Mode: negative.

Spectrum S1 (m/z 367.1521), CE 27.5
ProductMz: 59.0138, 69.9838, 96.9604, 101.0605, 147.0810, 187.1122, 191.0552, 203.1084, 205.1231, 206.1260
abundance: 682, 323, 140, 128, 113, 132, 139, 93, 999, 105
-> Low-mass fragments fit 59.0138 C2H3O2-.

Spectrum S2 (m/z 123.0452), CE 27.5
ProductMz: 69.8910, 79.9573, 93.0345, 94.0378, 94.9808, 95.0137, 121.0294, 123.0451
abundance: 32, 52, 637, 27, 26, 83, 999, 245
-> C7H7O2-; most likely C7H8O2 as [M-H]-. No structure assigned.

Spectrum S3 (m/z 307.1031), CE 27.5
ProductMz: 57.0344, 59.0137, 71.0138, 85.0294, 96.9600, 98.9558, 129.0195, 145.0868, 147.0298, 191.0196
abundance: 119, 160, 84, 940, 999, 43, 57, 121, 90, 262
assignment: C3H5O-, C2H3O2-, C3H3O2-, C4H5O2-, -, -, C5H5O4- loss of C7H14O5, C7H13O3- loss of C5H6O6, C5H7O5- loss of C7H12O4, C6H7O7- loss of C6H12O2
-> Tentative composition C12H19O9-. Estimated probability 0.66.

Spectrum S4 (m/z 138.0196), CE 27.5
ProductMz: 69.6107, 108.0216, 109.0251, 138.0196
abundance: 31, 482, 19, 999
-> C6H4NO3-; most likely C6H5NO3 as [M-H]-. No structure assigned.

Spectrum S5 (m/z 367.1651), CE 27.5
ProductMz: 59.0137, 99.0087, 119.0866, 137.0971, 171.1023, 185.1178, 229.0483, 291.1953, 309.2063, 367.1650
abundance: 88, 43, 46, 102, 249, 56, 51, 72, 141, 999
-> Low-mass fragments fit 119.0866 C9H11-, 99.0087 C4H3O3-, 59.0137 C2H3O2-.

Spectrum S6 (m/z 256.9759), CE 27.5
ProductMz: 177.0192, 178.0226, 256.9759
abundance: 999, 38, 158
assignment: C9H5O4- loss of SO3, -, C9H5O7S- precursor
-> C9H5O7S-; most likely C9H6O7S as [M-H]-. No structure assigned. Estimated probability 0.85.
Ranked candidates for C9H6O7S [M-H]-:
- 0.16 (7-hydroxy-2-oxochromen-6-yl) hydrogen sulfate, O=c1ccc2cc(OS(=O)(=O)O)c(O)cc2o1
- 0.84 none of these

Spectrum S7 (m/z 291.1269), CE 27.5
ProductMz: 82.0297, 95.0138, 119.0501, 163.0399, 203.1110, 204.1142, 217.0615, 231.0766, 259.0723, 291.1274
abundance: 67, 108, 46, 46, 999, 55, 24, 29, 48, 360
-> Low-mass fragments fit 82.0297 C4H4NO-. Ranked ion formulas (unconfirmed): C13H23O5S- (score 0.23, explains 59%).

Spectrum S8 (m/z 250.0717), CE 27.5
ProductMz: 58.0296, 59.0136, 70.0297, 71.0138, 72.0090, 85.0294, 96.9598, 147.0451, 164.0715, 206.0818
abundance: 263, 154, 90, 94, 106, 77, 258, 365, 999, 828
assignment: C2H4NO- loss of C10H8O4, C2H3O2- loss of C10H9NO3, C3H4NO- loss of C9H8O4, C3H3O2- loss of C9H9NO3, C2H2NO2- loss of C10H10O3, C4H5O2- loss of C8H7NO3, -, C9H7O2- loss of C3H5NO3, C9H10NO2- loss of C3H2O3, C11H12NO3- loss of CO2
-> [M-H]- of C12H13NO5; best candidate, uncertain: n-carboxyacetyl-d-phenylalanine, O=C(O)CC(=O)NC(Cc1ccccc1)C(=O)O. Class: Carboxylic acids and derivatives. Estimated probability 0.69.
Ranked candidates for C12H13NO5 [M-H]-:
- 0.69 n-carboxyacetyl-d-phenylalanine, O=C(O)CC(=O)NC(Cc1ccccc1)C(=O)O
- 0.31 none of these

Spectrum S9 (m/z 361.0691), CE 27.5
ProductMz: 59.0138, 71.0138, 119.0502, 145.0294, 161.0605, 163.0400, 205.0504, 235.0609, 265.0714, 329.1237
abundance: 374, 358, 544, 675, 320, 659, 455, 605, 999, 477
assignment: C2H3O2-, C3H3O2-, C8H7O-, C9H5O2-, C10H9O2-, C9H7O3- loss of C6H11ClO5, C11H9O4- loss of C4H9ClO4, C12H11O5- loss of C3H7ClO3, C13H13O6- loss of C2H5ClO2, -
-> [M+Cl]- of C15H18O8; a weak lead is O=C(C=Cc1ccc(O)cc1)OCC1OC(O)C(O)C(O)C1O or something close to it. Class: Cinnamic acids and derivatives. Estimated probability 0.50.
Ranked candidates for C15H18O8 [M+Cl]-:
- 0.26 O=C(C=Cc1ccc(O)cc1)OCC1OC(O)C(O)C(O)C1O
- 0.03 O=CC(O)C(O)C(O)C(O)COC(=O)C=Cc1ccc(O)cc1
- 0.71 none of these

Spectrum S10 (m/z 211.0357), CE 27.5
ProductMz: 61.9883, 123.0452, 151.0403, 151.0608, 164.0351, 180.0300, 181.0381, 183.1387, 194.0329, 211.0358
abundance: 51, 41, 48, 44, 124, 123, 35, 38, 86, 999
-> Composition C8H7N2O5-; not identified further.

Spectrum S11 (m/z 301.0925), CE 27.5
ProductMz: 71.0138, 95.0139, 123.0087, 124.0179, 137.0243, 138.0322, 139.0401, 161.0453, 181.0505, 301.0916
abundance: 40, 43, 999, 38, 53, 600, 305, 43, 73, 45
assignment: C3H3O2-, C5H3O2-, -, -, C7H5O3- loss of C6H12O5, C7H6O3-•, C7H7O3- loss of C6H10O5, C6H9O5- loss of C7H8O3, C9H9O4- loss of C4H8O4, C13H17O8- precursor
-> [M-H]- of C13H18O8; a weak lead is Tachioside, COc1cc(OC2OC(CO)C(O)C(O)C2O)ccc1O or something close to it. Class: Organooxygen compounds. Estimated probability 0.51.
Ranked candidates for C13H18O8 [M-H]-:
- 0.18 Tachioside, COc1cc(OC2OC(CO)C(O)C(O)C2O)ccc1O
- 0.05 Methoxybenzenediol + O-Hex, COc1cc(O)ccc1OC1OC(CO)C(O)C(O)C1O
- 0.77 none of these

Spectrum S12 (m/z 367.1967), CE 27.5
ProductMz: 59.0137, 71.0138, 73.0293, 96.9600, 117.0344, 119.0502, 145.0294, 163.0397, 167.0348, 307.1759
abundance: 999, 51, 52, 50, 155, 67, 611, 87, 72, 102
assignment: C2H3O2-, C3H3O2-, C3H5O2-, -, C8H5O-, C8H7O-, C9H5O2-, C9H7O3-, C8H7O4-, C14H27O7- loss of C2H4O2
-> C16H31O9-; most likely C14H28O7 as [M+CH3COO]-. No structure assigned. Estimated probability 0.74.

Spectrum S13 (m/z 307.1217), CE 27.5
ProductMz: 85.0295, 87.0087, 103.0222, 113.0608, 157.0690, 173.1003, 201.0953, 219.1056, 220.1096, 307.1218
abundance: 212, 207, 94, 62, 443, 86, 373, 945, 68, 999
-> Ranked ion formulas (unconfirmed): C13H23O6S- (score 0.82, explains 87%). Top candidate: [M-H]- of C13H24O6S. Under C13H23O6S-: peaks explained: 219.1056 C10H19O3S-, 201.0953 C10H17O2S-, 173.1003 C9H17OS-, 157.0690 C8H13OS-, 113.0608 C6H9O2-, 103.0222 C4H7OS-, 87.0087 C3H3O3-, 85.0295 C4H5O2-.

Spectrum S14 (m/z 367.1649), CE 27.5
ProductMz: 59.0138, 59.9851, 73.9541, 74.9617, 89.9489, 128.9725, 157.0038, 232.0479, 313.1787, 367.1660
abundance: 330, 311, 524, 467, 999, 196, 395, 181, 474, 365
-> Low-mass fragments fit 59.0138 C2H3O2-.

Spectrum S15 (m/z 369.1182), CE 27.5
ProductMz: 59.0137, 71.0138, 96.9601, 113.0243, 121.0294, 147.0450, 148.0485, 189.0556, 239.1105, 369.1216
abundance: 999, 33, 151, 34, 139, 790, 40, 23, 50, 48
assignment: C2H3O2-, -, -, -, C7H5O2-, C9H7O2-, -, -, -, C17H21O9- precursor
-> [M+CH3COO]- of C15H18O7; a weak lead is 1-O-trans-cinnamoyl-beta-D-glucopyranose, O=C(C=Cc1ccccc1)OC1OC(CO)C(O)C(O)C1O or something close to it. Estimated probability 0.59.
Ranked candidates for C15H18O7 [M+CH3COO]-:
- 0.59 1-O-trans-cinnamoyl-beta-D-glucopyranose, O=C(C=Cc1ccccc1)OC1OC(CO)C(O)C(O)C1O
- 0.12 2-O-Cinnamoyl-glucopyranose, O=C(C=Cc1ccccc1)OC1C(O)OC(CO)C(O)C1O
- 0.05 t-Cinnamoyl glucose, O=C(C=Cc1ccccc1)OCC1OC(O)C(O)C(O)C1O
- 0.24 none of these

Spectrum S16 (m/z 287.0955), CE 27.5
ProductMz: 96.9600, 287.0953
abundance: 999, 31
assignment: HO4S- loss of C13H18O, C13H19O5S- precursor
-> C13H19O5S-; most likely C13H20O5S as [M-H]-. No structure assigned. Estimated probability 0.81.

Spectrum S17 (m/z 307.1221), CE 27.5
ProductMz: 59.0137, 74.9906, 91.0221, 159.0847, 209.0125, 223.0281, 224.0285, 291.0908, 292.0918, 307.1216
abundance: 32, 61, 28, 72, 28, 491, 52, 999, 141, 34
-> Ranked ion formulas (unconfirmed): C13H23O6S- (score 0.68, explains 80%); C16H20ClN2O2- (score 0.32, explains 53%). Top candidate: [M-H]- of C13H24O6S. Under C13H23O6S-: peaks explained: 291.0908 C12H19O6S-, 223.0281 C7H11O6S-, 159.0847 C8H15OS-, 74.9906 C2H3OS-.

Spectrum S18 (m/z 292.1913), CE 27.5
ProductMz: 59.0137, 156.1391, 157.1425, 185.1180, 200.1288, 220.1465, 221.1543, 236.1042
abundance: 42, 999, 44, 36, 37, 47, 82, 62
assignment: C2H3O2-, C9H18NO- from *NC(=O)CCCCCCCC, -, -, -, -, C14H21O2- loss of C3H5NO, -
-> Likely Nonivamide, CCCCCCCCC(=O)NCc1ccc(O)c(OC)c1 (C17H27NO3, [M-H]-). Class: Phenols. Estimated probability 0.74.
Ranked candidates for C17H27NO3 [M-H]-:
- 0.74 Nonivamide, CCCCCCCCC(=O)NCc1ccc(O)c(OC)c1
- 0.16 Nordihydrocapsaicin, COc1cc(CNC(=O)CCCCCC(C)C)ccc1O
- 0.10 none of these

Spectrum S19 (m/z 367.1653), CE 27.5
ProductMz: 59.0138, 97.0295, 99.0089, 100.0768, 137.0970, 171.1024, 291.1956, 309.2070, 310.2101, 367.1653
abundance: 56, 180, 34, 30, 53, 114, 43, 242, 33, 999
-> Low-mass fragments fit 100.0768 C5H10NO-, 99.0089 C4H3O3-, 59.0138 C2H3O2-.

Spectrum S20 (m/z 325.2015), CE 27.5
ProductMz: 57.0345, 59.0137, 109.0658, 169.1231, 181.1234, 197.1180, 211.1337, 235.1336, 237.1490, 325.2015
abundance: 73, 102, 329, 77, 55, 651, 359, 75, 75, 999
assignment: C3H5O-, C2H3O2-, C7H9O-, C10H17O2- loss of C8H12O3, C11H17O2- loss of C7H12O3, C11H17O3- loss of C7H12O2, C12H19O3- loss of C6H10O2, C14H19O3- loss of C4H10O2, C14H21O3- loss of C4H8O2, C18H29O5- precursor
-> A weak lead: FA 18:3;O3, C18H30O5, [M-H]-. Estimated probability 0.67.

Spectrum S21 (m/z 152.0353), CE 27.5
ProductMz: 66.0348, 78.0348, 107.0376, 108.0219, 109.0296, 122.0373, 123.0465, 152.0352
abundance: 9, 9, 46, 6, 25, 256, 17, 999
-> Composition C7H6NO3-; not identified further.

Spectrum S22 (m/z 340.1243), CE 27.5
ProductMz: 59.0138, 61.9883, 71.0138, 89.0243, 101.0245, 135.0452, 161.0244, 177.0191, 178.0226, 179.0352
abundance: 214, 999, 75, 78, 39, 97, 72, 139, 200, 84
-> Low-mass fragments fit 89.0243 C3H5O3-, 71.0138 C3H3O2-, 59.0138 C2H3O2-.

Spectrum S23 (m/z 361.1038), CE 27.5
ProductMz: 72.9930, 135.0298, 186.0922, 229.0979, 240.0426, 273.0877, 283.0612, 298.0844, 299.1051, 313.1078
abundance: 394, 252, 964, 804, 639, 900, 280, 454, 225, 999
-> Low-mass fragments fit 72.9930 C2HO3-.

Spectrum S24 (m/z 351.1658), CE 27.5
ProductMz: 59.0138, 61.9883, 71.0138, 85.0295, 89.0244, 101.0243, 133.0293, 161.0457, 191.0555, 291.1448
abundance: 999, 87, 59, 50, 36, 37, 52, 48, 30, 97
assignment: C2H3O2-, -, C3H3O2-, C4H5O2-, -, -, C8H5O2-, C6H9O5- loss of C9H18O4, -, C13H23O7- loss of C2H4O2
-> Tentative composition C15H27O9-. Estimated probability 0.78.

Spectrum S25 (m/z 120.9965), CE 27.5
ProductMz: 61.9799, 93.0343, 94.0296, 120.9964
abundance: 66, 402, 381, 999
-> Tentative composition C3H5O3S-.

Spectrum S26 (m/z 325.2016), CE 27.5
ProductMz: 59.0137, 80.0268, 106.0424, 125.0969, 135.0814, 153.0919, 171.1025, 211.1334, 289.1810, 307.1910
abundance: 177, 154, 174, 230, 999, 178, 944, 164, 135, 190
assignment: C2H3O2-, C5H4O-•, C7H6O-•, C8H13O-, C9H11O- loss of C9H18O4, C9H13O2- loss of C9H16O3, C9H15O3- loss of C9H14O2, C12H19O3- loss of C6H10O2, C18H25O3- loss of 2 H2O, C18H27O4- loss of H2O
-> A weak lead: FA 18:3;O3, C18H30O5, [M-H]-. Estimated probability 0.51.

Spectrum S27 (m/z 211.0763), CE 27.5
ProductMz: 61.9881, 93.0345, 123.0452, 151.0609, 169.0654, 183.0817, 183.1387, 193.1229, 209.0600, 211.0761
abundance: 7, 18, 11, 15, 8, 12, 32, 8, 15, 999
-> Composition C14H11O2-; not identified further.

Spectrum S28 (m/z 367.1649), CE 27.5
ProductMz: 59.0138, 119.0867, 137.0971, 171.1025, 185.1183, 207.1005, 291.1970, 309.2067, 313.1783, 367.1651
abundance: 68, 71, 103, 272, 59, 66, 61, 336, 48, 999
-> Low-mass fragments fit 119.0867 C9H11-, 59.0138 C2H3O2-.

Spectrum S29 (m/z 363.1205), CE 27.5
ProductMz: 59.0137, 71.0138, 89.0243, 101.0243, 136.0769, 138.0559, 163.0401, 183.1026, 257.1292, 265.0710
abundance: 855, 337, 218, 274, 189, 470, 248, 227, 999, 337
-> Low-mass fragments fit 136.0769 C8H10NO-, 101.0243 C4H5O3-, 89.0243 C3H5O3-, 71.0138 C3H3O2-, 59.0137 C2H3O2-. Possible markers: 89.0243 (lactate).

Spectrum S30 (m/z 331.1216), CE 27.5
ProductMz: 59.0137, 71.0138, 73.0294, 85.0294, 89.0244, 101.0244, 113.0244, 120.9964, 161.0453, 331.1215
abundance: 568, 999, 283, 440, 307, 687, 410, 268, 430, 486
assignment: C2H3O2-, C3H3O2-, C3H5O2-, C4H5O2-, C3H5O3-, C4H5O3-, C5H5O3-, C3H5O3S-, C6H9O5- loss of C9H14OS, C15H23O6S- precursor
-> C15H23O6S-; most likely C15H24O6S as [M-H]-. No structure assigned. Estimated probability 0.87.
Ranked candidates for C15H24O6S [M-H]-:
- 0.49 Thiocladospolide H, CC1CCCCCCC(=O)CC(SCC(O)C(=O)O)C(=O)O1
- 0.51 none of these

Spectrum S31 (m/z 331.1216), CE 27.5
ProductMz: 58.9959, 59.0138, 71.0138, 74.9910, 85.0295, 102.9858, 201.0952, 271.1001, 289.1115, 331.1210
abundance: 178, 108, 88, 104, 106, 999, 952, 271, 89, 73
assignment: C2H3S-, C2H3O2-, C3H3O2-, C2H3OS-, C4H5O2-, C3H3O2S-, C10H17O2S- loss of C5H6O4, -, C13H21O5S- loss of C2H2O, C15H23O6S- precursor
-> Tentative composition C15H23O6S-. Estimated probability 0.78.

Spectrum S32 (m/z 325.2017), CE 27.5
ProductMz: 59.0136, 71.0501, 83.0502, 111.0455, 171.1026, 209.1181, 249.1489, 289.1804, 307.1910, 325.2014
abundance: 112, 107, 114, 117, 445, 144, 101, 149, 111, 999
assignment: C2H3O2-, C4H7O-, C5H7O-, C6H7O2-, C9H15O3- loss of C9H14O2, C12H17O3- loss of C6H12O2, -, C18H25O3- loss of 2 H2O, C18H27O4- loss of H2O, C18H29O5- precursor
-> A weak lead: FA 18:3;O3, C18H30O5, [M-H]-. Estimated probability 0.55.

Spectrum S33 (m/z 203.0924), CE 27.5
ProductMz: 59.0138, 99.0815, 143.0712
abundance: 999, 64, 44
assignment: C2H3O2- loss of C7H12O3, C6H11O- loss of C3H4O4, C7H11O3- loss of C2H4O2
-> C9H15O5-; most likely C9H16O5 as [M-H]-. No structure assigned. Estimated probability 0.90.

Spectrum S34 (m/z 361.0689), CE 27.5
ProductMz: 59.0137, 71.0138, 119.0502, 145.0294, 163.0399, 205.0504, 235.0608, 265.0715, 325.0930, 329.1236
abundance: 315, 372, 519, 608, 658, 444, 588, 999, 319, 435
assignment: C2H3O2-, C3H3O2-, C8H7O-, C9H5O2-, C9H7O3- loss of C6H11ClO5, C11H9O4- loss of C4H9ClO4, C12H11O5- loss of C3H7ClO3, C13H13O6- loss of C2H5ClO2, C15H17O8- loss of HCl, -
-> [M+Cl]- of C15H18O8; a weak lead is O=C(C=Cc1ccc(O)cc1)OCC1OC(O)C(O)C(O)C1O or something close to it. Class: Cinnamic acids and derivatives. Estimated probability 0.50.
Ranked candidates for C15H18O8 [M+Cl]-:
- 0.26 O=C(C=Cc1ccc(O)cc1)OCC1OC(O)C(O)C(O)C1O
- 0.03 O=CC(O)C(O)C(O)C(O)COC(=O)C=Cc1ccc(O)cc1
- 0.71 none of these

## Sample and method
Study organism: Salix chienii
Mass spectrometer: Q Exactive
Project: Reference metabolome of Salix chienii, several tissues, redundant spectra removed
